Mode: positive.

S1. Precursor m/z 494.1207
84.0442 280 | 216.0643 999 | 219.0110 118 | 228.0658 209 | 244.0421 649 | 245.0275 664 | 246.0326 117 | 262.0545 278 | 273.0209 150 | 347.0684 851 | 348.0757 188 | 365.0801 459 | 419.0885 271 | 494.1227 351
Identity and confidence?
C21H24N3O9S+; most likely C21H23N3O9S as [M+H]+. No structure assigned. Estimated probability 0.79. RT = 445 s.
Chance of each structure for C21H23N3O9S [M+H]+: CC1=C(SCC(NC(=O)CCC(N)C(=O)O)C(=O)NCC(=O)O)C(=O)c2c(O)cccc2C1=O (0.50); other (0.50)
Fragment ions: 84.0442 C4H6NO+; 219.0110 C11H7O3S+; 273.0209 C14H9O4S+; 347.0684 C16H15N2O5S+; 348.0757 C13H18NO8S+; 365.0801 C16H17N2O6S+; 419.0885 C19H19N2O7S+; 494.1227 C21H24N3O9S+ (precursor)

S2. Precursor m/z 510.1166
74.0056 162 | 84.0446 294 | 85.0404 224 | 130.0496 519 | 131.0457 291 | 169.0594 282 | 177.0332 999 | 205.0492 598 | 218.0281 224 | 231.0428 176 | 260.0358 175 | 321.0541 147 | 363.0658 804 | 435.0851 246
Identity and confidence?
Neutral losses: C2H5NO2 to 435.0851. Fragments with one fitting formula: 130.0496 C5H8NO3+, 85.0404 C3H5N2O+, 84.0446 C4H6NO+. Often a marker: 84.0446 (glutamate or glutamine fragment); isomers are possible. RT = 448 s

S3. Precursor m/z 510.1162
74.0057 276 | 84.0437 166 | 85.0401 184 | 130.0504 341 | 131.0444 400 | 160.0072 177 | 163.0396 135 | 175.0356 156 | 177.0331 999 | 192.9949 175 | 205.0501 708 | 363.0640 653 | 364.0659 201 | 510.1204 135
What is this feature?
Fragments with one fitting formula: 130.0504 C5H8NO3+, 85.0401 C3H5N2O+, 84.0437 C4H6NO+. Often a marker: 84.0437 (glutamate or glutamine fragment); isomers are possible. RT = 449 s

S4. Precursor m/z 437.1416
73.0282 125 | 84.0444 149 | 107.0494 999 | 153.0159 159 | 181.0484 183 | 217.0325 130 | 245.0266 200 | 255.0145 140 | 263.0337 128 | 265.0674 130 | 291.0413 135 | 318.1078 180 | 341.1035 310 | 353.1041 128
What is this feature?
C21H25O10+; most likely C21H24O10 as [M+H]+. No structure assigned. Estimated probability 0.78. RT = 452 s.
Chance of each structure for C21H24O10 [M+H]+: Nothofagin, O=C(CCc1ccc(O)cc1)c1c(O)cc(O)c(C2OC(CO)C(O)C(O)C2O)c1O (0.15); O=C(CCc1ccc(OC2OC(CO)C(O)C(O)C2O)cc1)c1c(O)cc(O)cc1O (0.05); other (0.80)
Fragment ions: 73.0282 C3H5O2+; 107.0494 C7H7O+; 181.0484 C9H9O4+; 217.0325 C8H9O7+; 255.0145 C10H7O8+; 318.1078 C17H18O6+•; 341.1035 C19H17O6+

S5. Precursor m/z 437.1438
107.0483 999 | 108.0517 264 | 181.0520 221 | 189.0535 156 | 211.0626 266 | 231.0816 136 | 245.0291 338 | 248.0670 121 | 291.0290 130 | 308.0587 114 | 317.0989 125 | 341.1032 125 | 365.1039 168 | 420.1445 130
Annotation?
[M+H]+ of C21H24O10; a weak lead is Nothofagin, O=C(CCc1ccc(O)cc1)c1c(O)cc(O)c(C2OC(CO)C(O)C(O)C2O)c1O or something close to it. Estimated probability 0.58. RT = 452 s.
Fragment ions: 107.0483 C7H7O+; 189.0535 C11H9O3+; 231.0816 C17H11O+; 245.0291 C9H9O8+; 248.0670 C13H12O5+•; 341.1032 C19H17O6+; 365.1039 C21H17O6+

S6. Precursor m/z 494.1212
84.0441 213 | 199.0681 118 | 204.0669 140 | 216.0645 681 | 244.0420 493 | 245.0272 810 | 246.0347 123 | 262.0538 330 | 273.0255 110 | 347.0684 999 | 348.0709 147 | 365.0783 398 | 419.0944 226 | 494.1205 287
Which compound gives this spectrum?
C21H24N3O9S+; most likely C21H23N3O9S as [M+H]+. No structure assigned. Estimated probability 0.79. RT = 457 s.
Chance of each structure for C21H23N3O9S [M+H]+: CC1=C(SCC(NC(=O)CCC(N)C(=O)O)C(=O)NCC(=O)O)C(=O)c2c(O)cccc2C1=O (0.50); other (0.50)
Fragment ions: 84.0441 C4H6NO+; 204.0669 C14H8N2+•; 347.0684 C16H15N2O5S+; 365.0783 C16H17N2O6S+; 419.0944 C18H17N3O9+•; 494.1205 C21H24N3O9S+ (precursor)

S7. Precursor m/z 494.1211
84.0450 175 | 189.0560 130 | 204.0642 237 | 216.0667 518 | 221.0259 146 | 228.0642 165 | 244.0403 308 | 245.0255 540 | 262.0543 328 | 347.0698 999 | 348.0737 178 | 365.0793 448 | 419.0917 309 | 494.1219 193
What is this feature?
C21H24N3O9S+; most likely C21H23N3O9S as [M+H]+. No structure assigned. Likely class: Carboxylic acids and derivatives. Estimated probability 0.79. RT = 458 s.
Chance of each structure for C21H23N3O9S [M+H]+: CC1=C(SCC(NC(=O)CCC(N)C(=O)O)C(=O)NCC(=O)O)C(=O)c2c(O)cccc2C1=O (0.50); other (0.50)
Fragment ions: 84.0450 C4H6NO+; 204.0642 C11H10NO3+; 216.0667 C12H10NO3+; 221.0259 C11H9O3S+; 245.0255 C13H9O3S+; 347.0698 C16H15N2O5S+; 365.0793 C16H17N2O6S+; 419.0917 C19H19N2O7S+; 494.1219 C21H24N3O9S+ (precursor)

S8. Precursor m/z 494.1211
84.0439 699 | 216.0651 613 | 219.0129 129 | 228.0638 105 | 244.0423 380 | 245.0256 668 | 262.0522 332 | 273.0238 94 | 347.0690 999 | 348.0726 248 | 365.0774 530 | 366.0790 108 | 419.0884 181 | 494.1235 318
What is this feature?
C21H24N3O9S+; most likely C21H23N3O9S as [M+H]+. No structure assigned. Estimated probability 0.79. RT = 458 s.
Chance of each structure for C21H23N3O9S [M+H]+: CC1=C(SCC(NC(=O)CCC(N)C(=O)O)C(=O)NCC(=O)O)C(=O)c2c(O)cccc2C1=O (0.50); other (0.50)
Fragment ions: 84.0439 C4H6NO+; 219.0129 C7H7O8+; 245.0256 C13H9O3S+; 262.0522 C13H12NO3S+; 273.0238 C10H9O9+; 347.0690 C16H15N2O5S+; 419.0884 C19H19N2O7S+; 494.1235 C21H24N3O9S+ (precursor)

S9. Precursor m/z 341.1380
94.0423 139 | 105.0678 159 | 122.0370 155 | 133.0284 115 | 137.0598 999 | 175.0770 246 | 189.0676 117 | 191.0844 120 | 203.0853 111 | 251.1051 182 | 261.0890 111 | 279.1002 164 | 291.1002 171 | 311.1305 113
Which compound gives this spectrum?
Tentative composition C20H21O5+. Estimated probability 0.61. RT = 458 s.
Fragment ions: 122.0370 C7H6O2+•; 133.0284 C8H5O2+; 137.0598 C8H9O2+; 191.0844 C15H11+; 203.0853 C16H11+; 251.1051 C17H15O2+; 261.0890 C18H13O2+; 279.1002 C18H15O3+; 291.1002 C19H15O3+

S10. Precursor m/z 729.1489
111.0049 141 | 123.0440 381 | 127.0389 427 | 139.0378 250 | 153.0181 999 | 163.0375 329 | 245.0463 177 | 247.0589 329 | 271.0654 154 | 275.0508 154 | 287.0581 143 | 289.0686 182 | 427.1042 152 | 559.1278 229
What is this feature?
Tentative composition C34H33O16S+. This scan alone may not settle the call. Estimated probability 0.59. RT = 461 s.
Fragment ions: 123.0440 C7H7O2+; 127.0389 C6H7O3+; 139.0378 C7H7O3+; 153.0181 C7H5O4+; 245.0463 C10H13O5S+; 271.0654 C8H15O10+; 275.0508 C18H11OS+; 287.0581 C12H15O6S+

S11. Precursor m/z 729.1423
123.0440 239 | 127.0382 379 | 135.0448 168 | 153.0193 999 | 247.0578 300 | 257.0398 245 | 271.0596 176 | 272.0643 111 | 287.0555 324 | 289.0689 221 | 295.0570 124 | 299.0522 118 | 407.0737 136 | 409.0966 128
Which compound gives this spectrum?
Tentative composition C37H29O16+. Likely class: Flavonoids. Estimated probability 0.57. RT = 462 s.
Fragment ions: 123.0440 C7H7O2+; 127.0382 C6H7O3+; 135.0448 C8H7O2+; 271.0596 C15H11O5+; 287.0555 C15H11O6+; 289.0689 C15H13O6+; 407.0737 C22H15O8+

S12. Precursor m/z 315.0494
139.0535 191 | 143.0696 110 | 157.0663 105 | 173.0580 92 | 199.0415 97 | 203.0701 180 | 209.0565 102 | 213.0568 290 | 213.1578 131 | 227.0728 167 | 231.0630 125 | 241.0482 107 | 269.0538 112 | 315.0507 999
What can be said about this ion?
Tentative composition C16H11O7+. RT = 465 s

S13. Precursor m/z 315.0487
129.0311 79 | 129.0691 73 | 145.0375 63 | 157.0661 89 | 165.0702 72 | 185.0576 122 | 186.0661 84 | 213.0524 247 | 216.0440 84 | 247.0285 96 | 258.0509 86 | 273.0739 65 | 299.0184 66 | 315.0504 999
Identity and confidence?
Composition C16H11O7+; not identified further. RT = 465 s

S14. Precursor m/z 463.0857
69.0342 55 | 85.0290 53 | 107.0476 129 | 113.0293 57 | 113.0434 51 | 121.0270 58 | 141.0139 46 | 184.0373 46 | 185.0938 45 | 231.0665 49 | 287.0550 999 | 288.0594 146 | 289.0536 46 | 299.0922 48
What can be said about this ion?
C21H19O12+; most likely C21H18O12 as [M+H]+. No structure assigned. This scan alone may not settle the call. Estimated probability 0.76. RT = 470 s.
Chance of each structure for C21H18O12 [M+H]+: Scutellarein-7-glucuronide, O=C(O)C1OC(Oc2cc3oc(-c4ccc(O)cc4)cc(=O)c3c(O)c2O)C(O)C(O)C1O (0.32); Kaempferol 3-glucuronide, O=C(O)C1OC(Oc2c(-c3ccc(O)cc3)oc3cc(O)cc(O)c3c2=O)C(O)C(O)C1O (0.03); other (0.65)
Fragment ions: 69.0342 C4H5O+; 85.0290 C4H5O2+; 287.0550 C15H11O6+; 289.0536 C11H13O9+; 299.0922 C17H15O5+

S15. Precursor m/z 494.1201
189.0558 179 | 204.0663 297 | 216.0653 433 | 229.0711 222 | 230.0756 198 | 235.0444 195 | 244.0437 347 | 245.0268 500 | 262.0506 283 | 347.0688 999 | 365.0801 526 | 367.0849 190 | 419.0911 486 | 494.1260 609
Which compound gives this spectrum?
Neutral losses: C2H5NO2 to 419.0911, C5H7NO3 to 365.0801. RT = 470 s

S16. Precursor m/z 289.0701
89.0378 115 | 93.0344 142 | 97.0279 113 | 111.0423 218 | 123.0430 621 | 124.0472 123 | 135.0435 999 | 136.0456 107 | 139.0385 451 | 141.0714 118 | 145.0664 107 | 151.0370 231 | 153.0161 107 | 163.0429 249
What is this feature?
C15H13O6+; most likely C15H12O6 as [M+H]+. No structure assigned. This scan alone may not settle the call. Estimated probability 0.74. RT = 472 s.
Fragment ions: 89.0378 C7H5+; 93.0344 C6H5O+; 97.0279 C5H5O2+; 123.0430 C7H7O2+; 135.0435 C8H7O2+; 139.0385 C7H7O3+

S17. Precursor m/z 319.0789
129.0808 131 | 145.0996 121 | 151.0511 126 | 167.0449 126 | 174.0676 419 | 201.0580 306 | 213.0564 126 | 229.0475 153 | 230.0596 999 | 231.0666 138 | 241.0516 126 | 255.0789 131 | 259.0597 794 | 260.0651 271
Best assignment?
Composition C16H15O7+; not identified further. This scan alone may not settle the call. RT = 472 s

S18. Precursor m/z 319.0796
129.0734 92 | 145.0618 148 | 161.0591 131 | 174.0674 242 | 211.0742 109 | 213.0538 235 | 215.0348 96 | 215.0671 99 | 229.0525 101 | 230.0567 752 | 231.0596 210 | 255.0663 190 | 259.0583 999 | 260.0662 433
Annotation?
[M+H]+ of C16H14O7; a weak lead is COC(=O)C1c2c(oc3cc(CO)cc(O)c3c2=O)C=CC1O or something close to it. Estimated probability 0.56. RT = 473 s.
Chance of each structure for C16H14O7 [M+H]+: COC(=O)C1c2c(oc3cc(CO)cc(O)c3c2=O)C=CC1O (0.35); COC(=O)C1=C2C(=O)c3c(O)cc(CO)cc3OC2C(O)C=C1 (0.16); other (0.49)
Fragment ions: 161.0591 C10H9O2+; 174.0674 C11H10O2+•; 211.0742 C14H11O2+; 213.0538 C13H9O3+; 215.0348 C12H7O4+; 230.0567 C13H10O4+•; 255.0663 C15H11O4+; 259.0583 C14H11O5+; 260.0662 C14H12O5+•

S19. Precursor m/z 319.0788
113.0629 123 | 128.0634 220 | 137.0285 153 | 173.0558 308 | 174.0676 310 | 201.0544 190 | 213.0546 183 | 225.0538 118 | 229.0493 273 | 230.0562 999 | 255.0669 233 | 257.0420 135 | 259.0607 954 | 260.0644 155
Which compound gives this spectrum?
C16H15O7+; most likely C16H14O7 as [M+H]+. No structure assigned. Estimated probability 0.77. RT = 474 s.
Fragment ions: 174.0676 C11H10O2+•; 201.0544 C12H9O3+; 213.0546 C13H9O3+; 225.0538 C14H9O3+; 229.0493 C13H9O4+; 230.0562 C13H10O4+•; 259.0607 C14H11O5+

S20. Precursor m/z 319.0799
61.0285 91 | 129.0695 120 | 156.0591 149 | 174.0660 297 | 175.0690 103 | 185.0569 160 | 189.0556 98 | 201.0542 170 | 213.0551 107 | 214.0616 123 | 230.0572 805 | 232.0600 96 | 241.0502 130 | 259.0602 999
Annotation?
C16H15O7+; most likely C16H14O7 as [M+H]+. No structure assigned. Estimated probability 0.83. RT = 475 s.
Fragment ions: 61.0285 C2H5O2+; 129.0695 C10H9+; 189.0556 C11H9O3+; 201.0542 C12H9O3+; 213.0551 C13H9O3+; 214.0616 C13H10O3+•; 230.0572 C13H10O4+•; 241.0502 C14H9O4+; 259.0602 C14H11O5+

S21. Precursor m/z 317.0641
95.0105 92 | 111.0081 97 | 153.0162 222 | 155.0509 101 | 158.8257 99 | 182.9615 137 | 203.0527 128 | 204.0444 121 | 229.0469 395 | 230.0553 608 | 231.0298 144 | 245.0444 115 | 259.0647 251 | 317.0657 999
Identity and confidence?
Tentative composition C16H13O7+. RT = 475 s

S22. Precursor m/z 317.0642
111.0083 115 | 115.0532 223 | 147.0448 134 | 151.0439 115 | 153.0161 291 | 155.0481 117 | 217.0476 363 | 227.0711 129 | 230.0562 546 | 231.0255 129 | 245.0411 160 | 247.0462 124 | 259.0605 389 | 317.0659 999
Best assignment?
Composition C16H13O7+; not identified further. RT = 476 s

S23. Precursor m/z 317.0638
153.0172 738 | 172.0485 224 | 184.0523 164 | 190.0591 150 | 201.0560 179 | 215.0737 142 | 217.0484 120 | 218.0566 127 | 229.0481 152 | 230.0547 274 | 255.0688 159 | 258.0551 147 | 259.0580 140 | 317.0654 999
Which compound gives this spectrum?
Composition C16H13O7+; not identified further. RT = 476 s

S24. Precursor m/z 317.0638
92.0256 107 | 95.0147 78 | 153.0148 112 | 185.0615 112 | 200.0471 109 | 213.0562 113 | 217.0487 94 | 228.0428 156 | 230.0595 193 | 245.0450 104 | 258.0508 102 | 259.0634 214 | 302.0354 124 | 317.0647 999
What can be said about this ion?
Composition C16H13O7+; not identified further. RT = 477 s

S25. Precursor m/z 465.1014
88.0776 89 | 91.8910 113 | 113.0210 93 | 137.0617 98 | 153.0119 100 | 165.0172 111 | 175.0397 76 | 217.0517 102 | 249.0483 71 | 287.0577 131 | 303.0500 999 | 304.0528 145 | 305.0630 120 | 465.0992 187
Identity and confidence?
Composition C21H21O12+; not identified further. This scan alone may not settle the call. Estimated probability 0.96. RT = 478 s.
Fragment ions: 165.0172 C8H5O4+; 175.0397 C10H7O3+; 303.0500 C15H11O7+; 465.0992 C21H21O12+ (precursor)

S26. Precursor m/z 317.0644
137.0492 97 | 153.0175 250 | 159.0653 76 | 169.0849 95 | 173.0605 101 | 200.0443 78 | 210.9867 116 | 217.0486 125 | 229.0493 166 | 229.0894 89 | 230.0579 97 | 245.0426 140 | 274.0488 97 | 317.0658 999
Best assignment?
Composition C16H13O7+; not identified further. RT = 479 s

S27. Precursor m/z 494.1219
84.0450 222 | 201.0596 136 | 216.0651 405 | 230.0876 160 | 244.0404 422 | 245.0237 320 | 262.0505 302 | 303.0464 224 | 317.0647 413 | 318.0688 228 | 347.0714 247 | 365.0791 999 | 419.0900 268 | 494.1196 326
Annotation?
C21H24N3O9S+; most likely C21H23N3O9S as [M+H]+. No structure assigned. Estimated probability 0.76. RT = 482 s.
Chance of each structure for C21H23N3O9S [M+H]+: CC1=C(SCC(NC(=O)CCC(N)C(=O)O)C(=O)NCC(=O)O)C(=O)c2c(O)cccc2C1=O (0.14); other (0.86)
Fragment ions: 84.0450 C4H6NO+; 201.0596 C5H13O8+; 230.0876 C6H16NO8+; 318.0688 C18H12N3OS+; 365.0791 C16H17N2O6S+; 419.0900 C19H19N2O7S+; 494.1196 C21H24N3O9S+ (precursor)

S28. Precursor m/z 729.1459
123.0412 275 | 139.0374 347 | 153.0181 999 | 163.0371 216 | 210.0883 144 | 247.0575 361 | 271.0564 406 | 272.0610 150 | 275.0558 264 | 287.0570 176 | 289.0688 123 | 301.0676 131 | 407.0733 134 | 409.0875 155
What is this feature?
C37H29O16+; most likely C37H28O16 as [M+H]+. No structure assigned. This scan alone may not settle the call. Estimated probability 0.71. RT = 482 s.
Fragment ions: 153.0181 C7H5O4+; 210.0883 C11H14O4+•; 275.0558 C14H11O6+; 289.0688 C15H13O6+; 407.0733 C22H15O8+

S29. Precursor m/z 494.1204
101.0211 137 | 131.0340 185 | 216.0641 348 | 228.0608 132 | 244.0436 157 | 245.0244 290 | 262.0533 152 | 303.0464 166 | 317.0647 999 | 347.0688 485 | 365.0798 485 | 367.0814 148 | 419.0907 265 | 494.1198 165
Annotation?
C21H24N3O9S+; most likely C21H23N3O9S as [M+H]+. No structure assigned. Estimated probability 0.79. RT = 483 s.
Chance of each structure for C21H23N3O9S [M+H]+: CC1=C(SCC(NC(=O)CCC(N)C(=O)O)C(=O)NCC(=O)O)C(=O)c2c(O)cccc2C1=O (0.32); other (0.68)
Fragment ions: 131.0340 C5H7O4+; 228.0608 C8H10N3O5+; 262.0533 C13H12NO3S+; 347.0688 C16H15N2O5S+; 365.0798 C16H17N2O6S+; 419.0907 C19H19N2O7S+; 494.1198 C21H24N3O9S+ (precursor)

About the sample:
Organism: Nepenthes x ventrata
Acquired on: Bruker Daltonics maXis series
Preparation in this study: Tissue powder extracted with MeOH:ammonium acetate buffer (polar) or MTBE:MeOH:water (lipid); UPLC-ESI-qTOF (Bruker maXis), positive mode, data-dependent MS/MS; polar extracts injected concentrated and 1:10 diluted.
Extract: polar (methanol buffer)
Material: pitcher tissue
Time: 72 h
Treatment: untreated (no prey)
Method: concentrated injection, positive mode
Dataset: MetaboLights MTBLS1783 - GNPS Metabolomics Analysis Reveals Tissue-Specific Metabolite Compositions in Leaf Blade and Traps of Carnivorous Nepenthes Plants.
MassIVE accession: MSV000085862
